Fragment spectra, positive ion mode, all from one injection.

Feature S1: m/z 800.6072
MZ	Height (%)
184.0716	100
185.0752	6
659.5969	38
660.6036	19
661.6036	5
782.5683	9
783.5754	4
Tentative composition C45H85NO8P+. Retention time: 10.0 min.

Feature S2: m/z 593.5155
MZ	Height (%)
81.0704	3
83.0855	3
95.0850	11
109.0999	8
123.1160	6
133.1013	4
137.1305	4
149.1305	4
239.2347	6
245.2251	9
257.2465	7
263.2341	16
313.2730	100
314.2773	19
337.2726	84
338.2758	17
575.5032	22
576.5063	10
Fragments with one fitting formula: 123.1160 C9H15+, 109.0999 C8H13+, 95.0850 C7H11+. Formula candidates: C36H70N2O2P+ (score 0.18, explains 75%). Retention time: 10.1 min.

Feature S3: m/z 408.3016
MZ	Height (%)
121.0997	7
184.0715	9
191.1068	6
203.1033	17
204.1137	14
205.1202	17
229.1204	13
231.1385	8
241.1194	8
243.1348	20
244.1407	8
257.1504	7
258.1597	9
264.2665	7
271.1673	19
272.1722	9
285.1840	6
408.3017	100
Fragments with one fitting formula: 121.0997 C9H13+. Retention time: 10.2 min.

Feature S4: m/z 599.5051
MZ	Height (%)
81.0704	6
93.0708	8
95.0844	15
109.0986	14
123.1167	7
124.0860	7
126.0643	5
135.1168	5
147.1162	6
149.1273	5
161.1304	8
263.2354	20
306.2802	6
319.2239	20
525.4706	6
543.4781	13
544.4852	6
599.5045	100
Fragments with one fitting formula: 161.1304 C12H17+, 149.1273 C6H17N2O2+, 147.1162 C11H15+, 95.0844 C7H11+. Retention time: 10.2 min.

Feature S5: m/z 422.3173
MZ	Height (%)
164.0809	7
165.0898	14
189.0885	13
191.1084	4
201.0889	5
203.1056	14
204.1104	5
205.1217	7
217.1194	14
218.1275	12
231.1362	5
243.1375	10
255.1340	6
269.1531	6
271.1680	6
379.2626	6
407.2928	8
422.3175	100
Not annotated. Retention time: 10.5 min.

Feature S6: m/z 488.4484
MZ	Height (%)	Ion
103.0511	5
121.0636	100	C8H9O+
122.0669	6
138.0897	20	C8H12NO+
488.4467	24	C32H58NO2+ precursor
[M+H]+ of C32H57NO2; a weak lead is N-Tetracosanoyltyramine, CCCCCCCCCCCCCCCCCCCCCCCC(=O)NCCc1ccc(O)cc1 or something close to it. Likely class: Phenols. Confidence 0.68. Retention time: 10.8 min.
Candidates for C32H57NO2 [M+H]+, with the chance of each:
- 0.68 N-Tetracosanoyltyramine, CCCCCCCCCCCCCCCCCCCCCCCC(=O)NCCc1ccc(O)cc1
- 0.32 none of these

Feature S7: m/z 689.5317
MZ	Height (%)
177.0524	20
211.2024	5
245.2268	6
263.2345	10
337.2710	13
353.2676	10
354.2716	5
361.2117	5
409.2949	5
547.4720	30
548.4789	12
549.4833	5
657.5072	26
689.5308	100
The ion is C40H74NaO7+. A better scan would help confirm this. Retention time: 10.8 min.

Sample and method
Source given for the study: food metagenome
Instrument: maXis
This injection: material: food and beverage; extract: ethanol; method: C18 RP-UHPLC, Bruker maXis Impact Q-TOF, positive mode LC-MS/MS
Project: Global Foodomics dataset 3500
